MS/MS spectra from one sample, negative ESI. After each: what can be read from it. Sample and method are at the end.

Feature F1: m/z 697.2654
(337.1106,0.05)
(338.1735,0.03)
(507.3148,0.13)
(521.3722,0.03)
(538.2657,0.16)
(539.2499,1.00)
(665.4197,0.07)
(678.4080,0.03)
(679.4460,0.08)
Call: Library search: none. Candidate ion formulas, none certain: C32H47N2O11P2- (69% of fragment height). Retention time: 2757 s. Energy setting: 35.

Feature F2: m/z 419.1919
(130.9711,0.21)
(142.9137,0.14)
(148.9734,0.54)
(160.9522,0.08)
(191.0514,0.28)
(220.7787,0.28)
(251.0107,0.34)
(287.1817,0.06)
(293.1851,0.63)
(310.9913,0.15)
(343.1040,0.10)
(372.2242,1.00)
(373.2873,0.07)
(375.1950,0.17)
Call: Ion formula probably C19H31O10-. Some main peaks are unassigned, so the spectrum may be mixed. Retention time: 2808 s. Energy setting: 35.

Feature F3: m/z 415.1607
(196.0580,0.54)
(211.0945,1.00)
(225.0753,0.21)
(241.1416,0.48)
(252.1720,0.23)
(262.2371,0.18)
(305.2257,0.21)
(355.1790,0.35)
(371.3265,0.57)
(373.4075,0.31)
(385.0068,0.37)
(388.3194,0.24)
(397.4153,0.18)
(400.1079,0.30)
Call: Ion formula probably C19H27O10-. Some main peaks are unassigned, so the spectrum may be mixed. Retention time: 2834 s. Energy setting: 35.

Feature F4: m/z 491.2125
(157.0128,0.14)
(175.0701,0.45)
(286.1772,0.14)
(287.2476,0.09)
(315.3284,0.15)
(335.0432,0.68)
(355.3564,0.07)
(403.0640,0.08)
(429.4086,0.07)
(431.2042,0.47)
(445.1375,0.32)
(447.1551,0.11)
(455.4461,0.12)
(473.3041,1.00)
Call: Ion formula probably C22H35O12-. This scan alone may not settle the call. Some main peaks are unassigned, so the spectrum may be mixed. Retention time: 2892 s. Energy setting: 35.

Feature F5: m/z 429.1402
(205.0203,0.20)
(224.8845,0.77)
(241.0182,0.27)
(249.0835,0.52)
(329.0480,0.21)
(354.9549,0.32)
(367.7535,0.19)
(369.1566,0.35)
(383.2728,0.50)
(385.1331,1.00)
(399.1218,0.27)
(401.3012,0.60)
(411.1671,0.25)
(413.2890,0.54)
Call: Ion formula C19H25O11-; adduct and structure open. Another ion of the same compound would help confirm this. Some main peaks are unassigned, so the spectrum may be mixed. Retention time: 2933 s. Energy setting: 35.

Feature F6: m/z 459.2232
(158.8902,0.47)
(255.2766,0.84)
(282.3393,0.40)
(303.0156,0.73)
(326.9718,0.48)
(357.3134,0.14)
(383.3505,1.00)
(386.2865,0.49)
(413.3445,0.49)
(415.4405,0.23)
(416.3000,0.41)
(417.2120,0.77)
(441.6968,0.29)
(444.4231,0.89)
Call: Ion formula probably C22H35O10-. Another ion of the same compound would help confirm this. Some main peaks are unassigned, so the spectrum may be mixed. Retention time: 2965 s. Energy setting: 35.

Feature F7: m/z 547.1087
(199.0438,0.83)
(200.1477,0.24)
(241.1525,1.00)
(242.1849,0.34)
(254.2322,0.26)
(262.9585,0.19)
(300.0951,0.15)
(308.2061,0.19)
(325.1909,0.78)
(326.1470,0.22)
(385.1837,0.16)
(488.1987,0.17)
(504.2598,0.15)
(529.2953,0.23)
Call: Ion formula C25H23O14-; adduct and structure open. This scan alone may not settle the call. Some main peaks are unassigned, so the spectrum may be mixed. Retention time: 3057 s. Energy setting: 35.

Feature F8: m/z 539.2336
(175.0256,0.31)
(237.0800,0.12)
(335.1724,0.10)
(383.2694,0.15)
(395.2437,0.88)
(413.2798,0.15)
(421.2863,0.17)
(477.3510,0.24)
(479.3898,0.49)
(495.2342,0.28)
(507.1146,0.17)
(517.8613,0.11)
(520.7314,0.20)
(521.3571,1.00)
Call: Ion formula probably C23H39O14-. Another ion of the same compound would help confirm this. Some main peaks are unassigned, so the spectrum may be mixed. Retention time: 3084 s. Energy setting: 35.

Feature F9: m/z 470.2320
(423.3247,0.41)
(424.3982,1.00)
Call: Ion formula probably C20H37O12-. What was isolated is the M+1 isotope of that ion. Retention time: 3120 s. Energy setting: 35.

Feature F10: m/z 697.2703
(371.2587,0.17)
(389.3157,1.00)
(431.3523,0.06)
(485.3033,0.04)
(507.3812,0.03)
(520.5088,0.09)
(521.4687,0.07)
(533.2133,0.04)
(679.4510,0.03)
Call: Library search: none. Candidate ion formulas, none certain: C27H46N4O15P- (58% of fragment height). Retention time: 3123 s. Energy setting: 35.

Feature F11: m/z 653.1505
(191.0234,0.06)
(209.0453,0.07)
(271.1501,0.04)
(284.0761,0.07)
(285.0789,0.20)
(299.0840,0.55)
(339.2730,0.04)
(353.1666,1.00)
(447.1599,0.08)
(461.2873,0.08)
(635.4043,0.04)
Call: Ion formula probably C32H29O15-. This scan alone may not settle the call. Some main peaks are unassigned, so the spectrum may be mixed. Retention time: 3228 s. Energy setting: 35.

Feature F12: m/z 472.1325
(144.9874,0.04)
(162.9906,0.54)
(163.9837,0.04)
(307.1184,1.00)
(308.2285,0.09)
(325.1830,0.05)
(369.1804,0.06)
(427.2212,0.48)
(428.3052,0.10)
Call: Ion formula probably C24H23O10-. What was isolated is the M+1 isotope of that ion. Retention time: 3262 s. Energy setting: 35.

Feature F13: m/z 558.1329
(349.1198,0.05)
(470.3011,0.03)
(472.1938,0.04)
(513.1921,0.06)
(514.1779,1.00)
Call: Ion formula probably C27H25O13-. What was isolated is the M+1 isotope of that ion. Retention time: 3298 s. Energy setting: 35.

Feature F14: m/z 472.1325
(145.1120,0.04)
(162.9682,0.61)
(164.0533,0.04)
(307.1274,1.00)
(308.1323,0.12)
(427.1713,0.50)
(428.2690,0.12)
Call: Ion formula probably C24H23O10-. What was isolated is the M+1 isotope of that ion. Retention time: 3328 s. Energy setting: 35.

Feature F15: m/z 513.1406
(162.9879,0.47) C4H3O7-
(325.1219,0.05)
(349.1224,1.00) C25H17O2-
(367.1869,0.03)
(469.2946,0.36)
Call: Likely formula C26H26O11 ([M-H]-, ion C26H25O11-). This scan alone may not settle the call. Estimated probability 0.90. Retention time: 3397 s. Energy setting: 35.

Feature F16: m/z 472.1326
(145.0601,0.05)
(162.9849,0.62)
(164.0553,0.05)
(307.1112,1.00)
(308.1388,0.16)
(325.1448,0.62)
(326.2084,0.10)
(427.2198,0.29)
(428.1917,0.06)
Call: Ion formula probably C24H23O10-. What was isolated is the M+1 isotope of that ion. Retention time: 3419 s. Energy setting: 35.

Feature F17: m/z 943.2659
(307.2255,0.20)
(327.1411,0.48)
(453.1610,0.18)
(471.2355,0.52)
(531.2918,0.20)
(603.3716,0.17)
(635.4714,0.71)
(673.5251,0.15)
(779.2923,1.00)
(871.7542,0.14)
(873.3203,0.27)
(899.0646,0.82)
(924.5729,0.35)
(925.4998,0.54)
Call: Ion formula probably C48H47O20-. This scan alone may not settle the call. Some main peaks are unassigned, so the spectrum may be mixed. Retention time: 3423 s. Energy setting: 35.

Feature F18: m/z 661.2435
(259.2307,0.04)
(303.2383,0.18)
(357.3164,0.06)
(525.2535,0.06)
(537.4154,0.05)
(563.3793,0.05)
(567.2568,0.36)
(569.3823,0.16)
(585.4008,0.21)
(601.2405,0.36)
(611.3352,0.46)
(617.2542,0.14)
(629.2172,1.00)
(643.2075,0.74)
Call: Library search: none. Formula: undetermined. Precursor loses CH4O to 629.2172, CO2 to 617.2542. Retention time: 3670 s. Energy setting: 35.

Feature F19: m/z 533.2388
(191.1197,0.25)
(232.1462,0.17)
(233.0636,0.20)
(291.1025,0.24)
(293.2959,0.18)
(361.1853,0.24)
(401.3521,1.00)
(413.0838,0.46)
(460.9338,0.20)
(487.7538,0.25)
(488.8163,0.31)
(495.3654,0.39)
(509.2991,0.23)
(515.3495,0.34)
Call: Ion formula probably C28H37O10-. Another ion of the same compound would help confirm this. Some main peaks are unassigned, so the spectrum may be mixed. Retention time: 3720 s. Energy setting: 35.

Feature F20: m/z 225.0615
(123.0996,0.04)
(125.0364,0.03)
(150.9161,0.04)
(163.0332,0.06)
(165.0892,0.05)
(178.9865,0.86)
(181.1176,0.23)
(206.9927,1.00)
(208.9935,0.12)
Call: Ion formula C7H13O8-; adduct and structure open. This scan alone may not settle the call. Some main peaks are unassigned, so the spectrum may be mixed. Retention time: 3729 s. Energy setting: 35.

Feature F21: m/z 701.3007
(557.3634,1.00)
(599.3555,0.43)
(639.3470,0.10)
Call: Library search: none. Candidate ion formulas, none certain: C39H46FN4O3S2- (72% of fragment height). Retention time: 3742 s. Energy setting: 35.

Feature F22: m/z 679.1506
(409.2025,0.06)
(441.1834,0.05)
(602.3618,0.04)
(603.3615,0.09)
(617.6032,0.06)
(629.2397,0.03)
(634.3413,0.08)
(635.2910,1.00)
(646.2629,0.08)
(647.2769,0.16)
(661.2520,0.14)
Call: Ion formula probably C30H31O18-. This scan alone may not settle the call. Some main peaks are unassigned, so the spectrum may be mixed. Retention time: 3766 s. Energy setting: 35.

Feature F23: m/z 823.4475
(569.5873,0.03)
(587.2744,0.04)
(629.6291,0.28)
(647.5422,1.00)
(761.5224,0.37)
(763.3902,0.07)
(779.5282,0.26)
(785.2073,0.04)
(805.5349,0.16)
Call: Ion formula probably C43H67O15-. Some main peaks are unassigned, so the spectrum may be mixed. Retention time: 3774 s. Energy setting: 35.

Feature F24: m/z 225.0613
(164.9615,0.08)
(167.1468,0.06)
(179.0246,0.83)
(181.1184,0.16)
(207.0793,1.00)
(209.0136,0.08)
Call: Ion formula C7H13O8-; adduct and structure open. This scan alone may not settle the call. Some main peaks are unassigned, so the spectrum may be mixed. Retention time: 3780 s. Energy setting: 35.

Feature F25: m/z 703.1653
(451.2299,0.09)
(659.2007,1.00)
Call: Ion formula probably C36H31O15-. This scan alone may not settle the call. Some main peaks are unassigned, so the spectrum may be mixed. Retention time: 3850 s. Energy setting: 35.

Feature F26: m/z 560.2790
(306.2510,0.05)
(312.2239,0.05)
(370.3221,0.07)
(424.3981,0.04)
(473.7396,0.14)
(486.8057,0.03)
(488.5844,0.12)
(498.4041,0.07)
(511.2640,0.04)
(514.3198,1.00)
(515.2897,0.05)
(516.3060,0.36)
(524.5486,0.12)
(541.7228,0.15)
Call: Ion formula probably C27H43O12-. What was isolated is the M+1 isotope of that ion. The spectrum may be mixed. Retention time: 3867 s. Energy setting: 35.

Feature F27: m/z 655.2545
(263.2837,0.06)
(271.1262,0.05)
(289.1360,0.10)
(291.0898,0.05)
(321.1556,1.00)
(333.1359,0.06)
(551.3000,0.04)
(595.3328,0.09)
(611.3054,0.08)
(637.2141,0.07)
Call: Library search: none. Candidate ion formulas, none certain: C37H37F2N4O3S- (59% of fragment height); C34H38F3N4O4S- (59% of fragment height). Retention time: 3928 s. Energy setting: 35.

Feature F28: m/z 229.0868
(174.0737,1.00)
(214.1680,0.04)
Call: Ion formula probably C14H13O3-. Some main peaks are unassigned, so the spectrum may be mixed. Retention time: 3953 s. Energy setting: 35.

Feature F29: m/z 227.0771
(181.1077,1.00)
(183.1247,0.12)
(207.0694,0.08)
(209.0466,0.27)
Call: Ion formula probably C7H15O8-. Another ion of the same compound would help confirm this. Some main peaks are unassigned, so the spectrum may be mixed. Retention time: 3954 s. Energy setting: 35.

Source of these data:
Listed for the study as a whole: Petroselinum crispum, blank sample
MS platform: LTQ-FT (Thermo Fisher Scientific)
Sample: organism: Petroselinum crispum; tissue: shoot; treatment: cultivation shelf grown, 15N labeled; cultivar: Paramount
Study: LC-MS analysis of parsley
